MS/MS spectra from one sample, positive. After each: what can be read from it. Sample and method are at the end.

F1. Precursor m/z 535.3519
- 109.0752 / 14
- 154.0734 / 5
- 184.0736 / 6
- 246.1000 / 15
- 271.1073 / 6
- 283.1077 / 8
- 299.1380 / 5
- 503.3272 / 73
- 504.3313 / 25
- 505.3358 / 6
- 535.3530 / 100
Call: Ion formula probably C33H47N2O4+. Confidence 0.51. Retention 11.9 min.
Ranked candidates for C33H46N2O4 [M+H]+: COC(C)(C)c1cc(-c2cc(C(=O)NC3CCOCC3)c(C)n2CC2CCCCC2)cc2c1OCCC21CC1, p=13% | not listed, p=87%

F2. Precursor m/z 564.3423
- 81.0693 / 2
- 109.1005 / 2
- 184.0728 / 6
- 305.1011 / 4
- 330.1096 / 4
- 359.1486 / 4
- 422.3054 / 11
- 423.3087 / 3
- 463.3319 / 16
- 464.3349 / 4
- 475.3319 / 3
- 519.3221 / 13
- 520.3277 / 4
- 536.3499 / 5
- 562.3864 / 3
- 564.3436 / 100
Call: Losses from the precursor: CH3NO to 519.3221. Low-mass fragments fit 109.1005 C8H13+, 81.0693 C6H9+. Tentative formulas, best first: C31H51NO6P+, score 0.26. Retention 11.8 min.

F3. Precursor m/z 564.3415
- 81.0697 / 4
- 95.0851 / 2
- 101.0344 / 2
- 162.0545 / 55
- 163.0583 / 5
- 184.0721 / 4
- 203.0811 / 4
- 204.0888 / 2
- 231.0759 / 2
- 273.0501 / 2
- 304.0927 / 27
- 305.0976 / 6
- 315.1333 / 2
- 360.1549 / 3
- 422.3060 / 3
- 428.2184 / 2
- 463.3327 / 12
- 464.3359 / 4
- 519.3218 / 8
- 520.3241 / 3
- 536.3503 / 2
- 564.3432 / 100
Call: Low-mass fragments fit 81.0697 C6H9+. Tentative formulas, best first: C33H46N3O5+, score 0.13. Retention 11.2 min.

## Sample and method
Organism or sample type: Ircinia (sponge)
Study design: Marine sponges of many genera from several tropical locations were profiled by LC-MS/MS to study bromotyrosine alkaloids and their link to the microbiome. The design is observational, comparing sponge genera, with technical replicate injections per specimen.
Extract: dichloromethane-methanol (1:1)
Setting: Solomon Islands
Material: frozen sponge tissue
Method: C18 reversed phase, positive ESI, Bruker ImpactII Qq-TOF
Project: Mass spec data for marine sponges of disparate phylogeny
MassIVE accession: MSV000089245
